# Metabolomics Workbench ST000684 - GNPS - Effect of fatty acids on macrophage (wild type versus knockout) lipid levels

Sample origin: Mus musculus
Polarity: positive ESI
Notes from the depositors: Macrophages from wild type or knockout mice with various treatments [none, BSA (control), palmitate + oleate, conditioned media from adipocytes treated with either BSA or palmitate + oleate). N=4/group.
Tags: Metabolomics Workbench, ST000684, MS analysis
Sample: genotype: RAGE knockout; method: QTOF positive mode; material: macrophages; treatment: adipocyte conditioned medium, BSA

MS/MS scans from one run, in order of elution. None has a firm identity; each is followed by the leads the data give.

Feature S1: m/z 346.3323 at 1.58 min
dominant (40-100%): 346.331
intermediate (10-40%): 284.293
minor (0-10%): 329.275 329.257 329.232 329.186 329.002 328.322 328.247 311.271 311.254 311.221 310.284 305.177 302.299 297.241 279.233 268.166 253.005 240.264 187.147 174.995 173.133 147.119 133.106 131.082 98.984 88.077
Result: Tentative composition C20H44NO3+.
Annotated peaks: m/z 284.293 C18H38NO+ loss of C2H6O2; m/z 328.322 C20H42NO2+ loss of H2O; m/z 346.331 C20H44NO3+ (precursor)

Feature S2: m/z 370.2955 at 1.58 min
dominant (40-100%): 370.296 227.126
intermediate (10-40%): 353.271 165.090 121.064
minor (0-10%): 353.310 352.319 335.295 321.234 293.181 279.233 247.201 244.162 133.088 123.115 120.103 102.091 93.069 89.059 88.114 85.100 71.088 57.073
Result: [M+NH4]+ of C21H36O4; a weak lead is CCCCCCC(C)(C)c1ccc(OCCOCCOCCO)cc1 or something close to it.
Annotated peaks: m/z 121.064 C8H9O+; m/z 165.090 C10H13O2+; m/z 227.126 C12H19O4+; m/z 370.296 C21H40NO4+ (precursor)
Ranked candidates for C21H36O4 [M+NH4]+: CCCCCCC(C)(C)c1ccc(OCCOCCOCCO)cc1, p=0.43; 2-[2-[2-(4-nonylphenoxy)ethoxy]ethoxy]ethanol, CCCCCCCCCc1ccc(OCCOCCOCCO)cc1, p=0.03; not listed, p=0.54

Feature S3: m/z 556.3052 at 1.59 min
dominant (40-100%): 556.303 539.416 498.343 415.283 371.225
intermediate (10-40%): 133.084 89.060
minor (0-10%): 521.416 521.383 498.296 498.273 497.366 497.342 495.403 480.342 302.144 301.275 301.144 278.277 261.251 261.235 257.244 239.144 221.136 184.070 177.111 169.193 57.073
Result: Tentative composition C28H47NO8P+.

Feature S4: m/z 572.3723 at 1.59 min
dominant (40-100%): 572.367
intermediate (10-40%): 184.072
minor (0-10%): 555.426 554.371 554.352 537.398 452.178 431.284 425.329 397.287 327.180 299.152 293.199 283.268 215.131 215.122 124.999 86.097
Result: Ion C30H55NO7P+, likely [M+H]+ of C30H54NO7P; structure open. Class: Glycerophospholipids.
Annotated peaks: m/z 184.072 C9H12O4+•; m/z 425.329 C28H43NO2+•; m/z 572.367 C30H55NO7P+ (precursor)

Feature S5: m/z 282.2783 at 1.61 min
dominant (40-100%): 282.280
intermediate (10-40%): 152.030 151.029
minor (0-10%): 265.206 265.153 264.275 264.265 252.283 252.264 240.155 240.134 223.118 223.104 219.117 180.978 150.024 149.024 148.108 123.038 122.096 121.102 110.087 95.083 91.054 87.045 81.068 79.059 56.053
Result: Tentative composition C18H36NO+.

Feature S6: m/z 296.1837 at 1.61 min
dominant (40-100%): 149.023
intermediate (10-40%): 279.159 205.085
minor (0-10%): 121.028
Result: [M+NH4]+ of C16H22O4; probably Dibutyl phthalate, CCCCOC(=O)c1ccccc1C(=O)OCCCC or a near isomer. Class: Benzene and substituted derivatives.
Annotated peaks: m/z 149.023 C8H5O3+; m/z 279.159 C16H23O4+ loss of NH3
Ranked candidates for C16H22O4 [M+NH4]+: Dibutyl phthalate, CCCCOC(=O)c1ccccc1C(=O)OCCCC, p=0.45; Diisobutyl phthalate, CC(C)COC(=O)c1ccccc1C(=O)OCC(C)C, p=0.03; not listed, p=0.52

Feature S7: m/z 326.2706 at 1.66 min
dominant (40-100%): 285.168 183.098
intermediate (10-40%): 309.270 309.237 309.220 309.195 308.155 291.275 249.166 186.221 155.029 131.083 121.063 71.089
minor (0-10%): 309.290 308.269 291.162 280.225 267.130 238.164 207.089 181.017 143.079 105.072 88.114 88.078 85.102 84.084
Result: Tentative composition C19H36NO3+.

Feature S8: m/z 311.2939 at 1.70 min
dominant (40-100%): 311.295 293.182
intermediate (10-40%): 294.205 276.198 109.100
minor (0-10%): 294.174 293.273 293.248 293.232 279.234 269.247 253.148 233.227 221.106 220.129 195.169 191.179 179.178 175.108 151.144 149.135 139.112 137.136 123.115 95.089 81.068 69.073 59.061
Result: Tentative composition C20H39O2+.

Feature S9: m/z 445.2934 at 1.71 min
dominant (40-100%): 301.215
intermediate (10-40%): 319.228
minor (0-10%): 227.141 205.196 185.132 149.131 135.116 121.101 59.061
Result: Tentative composition C27H41O5+.
Annotated peaks: m/z 205.196 C15H25+; m/z 301.215 C20H29O2+; m/z 319.228 C20H31O3+

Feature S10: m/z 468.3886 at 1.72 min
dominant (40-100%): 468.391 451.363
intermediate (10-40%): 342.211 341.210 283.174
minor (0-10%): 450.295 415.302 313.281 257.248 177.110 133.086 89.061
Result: Tentative composition C24H54NO7+. This spectrum alone may not be enough to confirm it.
Annotated peaks: m/z 283.174 C12H27O7+; m/z 451.363 C24H51O7+ loss of NH3; m/z 468.391 C24H54NO7+ (precursor)
Ranked candidates for C24H50O7 [M+NH4]+: CCCCCCCCCCOCC(C)OCC(C)OCCOCCOCCOCCO (in silico), p=0.11; not listed, p=0.89

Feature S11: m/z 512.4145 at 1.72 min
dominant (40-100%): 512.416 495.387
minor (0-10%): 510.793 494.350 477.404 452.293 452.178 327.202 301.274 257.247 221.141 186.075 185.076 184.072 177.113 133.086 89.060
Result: Tentative composition C26H58NO8+. This scan alone may not settle the call.
Annotated peaks: m/z 89.060 C4H9O2+; m/z 133.086 C6H13O3+; m/z 186.075 C8H12NO4+; m/z 257.247 C16H33O2+; m/z 327.202 C14H31O8+; m/z 495.387 C26H55O8+ loss of NH3; m/z 512.416 C26H58NO8+ (precursor)
Ranked candidates for C26H54O8 [M+NH4]+: Dodecylheptaglycol, CCCCCCCCCCCCOCCOCCOCCOCCOCCOCCOCCO, p=0.11; CCCCCCCCCCC(C)OCCOCCOCCOCCOCCOCCOCCO (in silico), p=0.04; CCCCCCCC(CCCC)OCCOCCOCCOCCOCCOCCOCCO, p=0.04; not listed, p=0.81

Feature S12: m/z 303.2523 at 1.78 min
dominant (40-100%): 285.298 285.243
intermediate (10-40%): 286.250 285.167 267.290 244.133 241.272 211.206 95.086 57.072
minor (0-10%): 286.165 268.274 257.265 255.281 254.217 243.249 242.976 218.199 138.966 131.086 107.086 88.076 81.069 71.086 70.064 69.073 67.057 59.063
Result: Tentatively the lipid MG 14:0 (C17H34O4, [M+H]+).
Annotated peaks: m/z 71.086 C5H11+; m/z 81.069 C6H9+; m/z 95.086 C7H11+; m/z 107.086 C8H11+; m/z 131.086 C10H11+; m/z 211.206 C14H27O+ loss of C3H8O3; m/z 285.243 C17H33O3+ loss of H2O

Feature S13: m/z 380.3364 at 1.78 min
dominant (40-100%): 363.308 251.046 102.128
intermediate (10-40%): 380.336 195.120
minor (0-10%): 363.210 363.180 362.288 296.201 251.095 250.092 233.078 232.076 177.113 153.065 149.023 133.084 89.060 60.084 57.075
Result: Neutral losses: NH3 to 363.308. Small ions: 102.128 C6H16N+, 89.060 C4H9O2+. Formula: undetermined. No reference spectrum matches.

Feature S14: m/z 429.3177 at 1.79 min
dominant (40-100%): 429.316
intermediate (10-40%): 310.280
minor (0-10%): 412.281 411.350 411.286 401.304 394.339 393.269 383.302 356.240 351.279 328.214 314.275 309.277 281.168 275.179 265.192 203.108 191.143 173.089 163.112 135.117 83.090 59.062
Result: Tentative composition C22H46NaO6+. This ion alone may not settle the call.

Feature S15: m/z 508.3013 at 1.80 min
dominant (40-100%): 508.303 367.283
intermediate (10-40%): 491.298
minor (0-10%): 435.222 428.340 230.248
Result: Tentative composition C24H47NO8P+. Class: Glycerophospholipids.
Annotated peaks: m/z 367.283 C22H39O4+; m/z 508.303 C24H47NO8P+ (precursor)

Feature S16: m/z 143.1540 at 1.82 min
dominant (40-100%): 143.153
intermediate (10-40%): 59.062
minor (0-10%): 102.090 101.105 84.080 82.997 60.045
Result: Tentative composition C8H19N2+. This spectrum alone may not be enough to confirm it.

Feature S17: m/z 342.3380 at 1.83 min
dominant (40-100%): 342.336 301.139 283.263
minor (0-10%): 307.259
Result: [M]+ of C21H44NO2; a weak lead is hexadecanoylcholine, CCCCCCCCCCCCCCCC(=O)OCC[N+](C)(C)C or something close to it. Class: Organonitrogen compounds.
Annotated peaks: m/z 283.263 C18H35O2+ loss of C3H9N; m/z 342.336 C21H44NO2+ (precursor)
Ranked candidates for C21H44NO2 [M]+: hexadecanoylcholine, CCCCCCCCCCCCCCCC(=O)OCC[N+](C)(C)C, p=0.53; not listed, p=0.47

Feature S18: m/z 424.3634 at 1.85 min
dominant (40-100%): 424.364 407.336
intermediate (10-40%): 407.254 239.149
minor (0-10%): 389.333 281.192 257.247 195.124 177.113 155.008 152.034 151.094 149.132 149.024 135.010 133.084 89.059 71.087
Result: [M+NH4]+ of C22H46O6; probably Laureth-5, CCCCCCCCCCCCOCCOCCOCCOCCOCCO or a near isomer. Class: Organooxygen compounds.
Annotated peaks: m/z 239.149 C10H23O6+; m/z 407.336 C22H47O6+ loss of NH3; m/z 424.364 C22H50NO6+ (precursor)
Ranked candidates for C22H46O6 [M+NH4]+: Laureth-5, CCCCCCCCCCCCOCCOCCOCCOCCOCCO, p=0.49; CCCCCCCCCCC(C)OCCOCCOCCOCCOCCO, p=0.04; not listed, p=0.47

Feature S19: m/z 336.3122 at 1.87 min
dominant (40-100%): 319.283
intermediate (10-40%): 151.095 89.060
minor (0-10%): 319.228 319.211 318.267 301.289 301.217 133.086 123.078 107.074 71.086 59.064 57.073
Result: Small ions: 89.060 C4H9O2+. Formula: undetermined. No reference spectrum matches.
